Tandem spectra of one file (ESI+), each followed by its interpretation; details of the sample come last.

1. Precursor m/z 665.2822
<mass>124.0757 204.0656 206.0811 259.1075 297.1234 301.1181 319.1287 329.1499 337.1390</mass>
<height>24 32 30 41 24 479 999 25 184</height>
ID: Ion formula probably C33H45O14+. This ion alone may not settle the call. Much of the strong signal is not assigned to this ion. RT = 309 s

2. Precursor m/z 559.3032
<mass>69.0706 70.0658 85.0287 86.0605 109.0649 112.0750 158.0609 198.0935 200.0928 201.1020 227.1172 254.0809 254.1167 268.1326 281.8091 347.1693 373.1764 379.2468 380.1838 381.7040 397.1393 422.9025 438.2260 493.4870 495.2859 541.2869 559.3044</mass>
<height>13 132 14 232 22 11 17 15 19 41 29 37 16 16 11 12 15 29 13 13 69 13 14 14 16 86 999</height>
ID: Low-mass fragments fit 109.0649 C7H9O+, 86.0605 C4H8NO+, 85.0287 C4H5O2+, 70.0658 C4H8N+, 69.0706 C5H9+. Commonly read as 70.0658 (proline immonium), though other structures fit. No confident formula. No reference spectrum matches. RT = 307 s

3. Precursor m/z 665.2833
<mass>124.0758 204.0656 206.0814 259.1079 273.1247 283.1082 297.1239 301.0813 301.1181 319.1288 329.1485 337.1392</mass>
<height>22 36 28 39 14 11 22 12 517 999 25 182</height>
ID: Ion formula probably C33H45O14+. This ion alone may not settle the call. Much of the strong signal is not assigned to this ion. RT = 306 s

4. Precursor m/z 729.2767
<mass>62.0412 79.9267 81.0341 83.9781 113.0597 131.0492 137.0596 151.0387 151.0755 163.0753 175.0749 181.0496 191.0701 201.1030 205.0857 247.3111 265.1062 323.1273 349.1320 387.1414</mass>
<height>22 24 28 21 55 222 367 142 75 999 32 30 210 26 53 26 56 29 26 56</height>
<assignment>"" "" "" "" "C6H9O2+" "C9H7O+" "C8H9O2+" "C8H7O3+" "C9H11O2+" "C10H11O2+" "" "" "C11H11O3+" "" "C12H13O3+" "" "C14H17O5+" "" "" ""</assignment>
ID: Ion formula probably C37H45O15+. RT = 309 s

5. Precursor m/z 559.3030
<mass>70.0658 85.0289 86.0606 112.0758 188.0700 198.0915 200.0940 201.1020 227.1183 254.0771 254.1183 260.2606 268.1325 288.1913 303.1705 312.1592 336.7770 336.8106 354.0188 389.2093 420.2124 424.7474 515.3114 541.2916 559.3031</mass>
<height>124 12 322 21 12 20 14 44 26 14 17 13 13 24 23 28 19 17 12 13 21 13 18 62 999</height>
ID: Precursor loses H2O to 541.2916. Low-mass fragments fit 112.0758 C6H10NO+, 86.0606 C4H8NO+, 70.0658 C4H8N+. Commonly read as 70.0658 (proline immonium), though other structures fit. No confident formula. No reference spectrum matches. RT = 306 s

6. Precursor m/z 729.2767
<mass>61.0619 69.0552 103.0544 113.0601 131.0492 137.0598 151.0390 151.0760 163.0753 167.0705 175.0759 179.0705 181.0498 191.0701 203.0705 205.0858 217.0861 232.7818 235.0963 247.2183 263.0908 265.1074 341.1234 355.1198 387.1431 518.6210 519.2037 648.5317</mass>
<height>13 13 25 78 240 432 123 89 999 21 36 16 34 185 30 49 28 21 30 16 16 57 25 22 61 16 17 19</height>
<assignment>"" "" "" "C6H9O2+" "C9H7O+" "C8H9O2+" "C8H7O3+" "C9H11O2+" "C10H11O2+" "" "" "" "" "C11H11O3+" "" "C12H13O3+" "" "" "" "" "" "C14H17O5+" "" "" "C21H23O7+" "" "" ""</assignment>
ID: Ion formula probably C37H45O15+. RT = 308 s

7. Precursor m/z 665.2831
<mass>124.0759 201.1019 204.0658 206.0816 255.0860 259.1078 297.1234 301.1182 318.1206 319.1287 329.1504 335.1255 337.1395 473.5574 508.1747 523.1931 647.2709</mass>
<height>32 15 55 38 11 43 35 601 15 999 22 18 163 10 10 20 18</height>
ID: Ion formula probably C33H45O14+. This ion alone may not settle the call. Much of the strong signal is not assigned to this ion. RT = 307 s

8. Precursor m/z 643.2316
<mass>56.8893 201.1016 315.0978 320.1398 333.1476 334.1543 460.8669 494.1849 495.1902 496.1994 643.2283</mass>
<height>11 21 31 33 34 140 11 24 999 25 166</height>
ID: Candidate ion formulas, none certain: C35H35N2O10+, score 0.10. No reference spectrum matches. RT = 306 s

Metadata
Species: Indigofera tinctoria
Acquired on: Orbitrap Fusion
Setting: botanical garden, adult live plants
Project: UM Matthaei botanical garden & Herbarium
Keywords: Plant peptides
Repository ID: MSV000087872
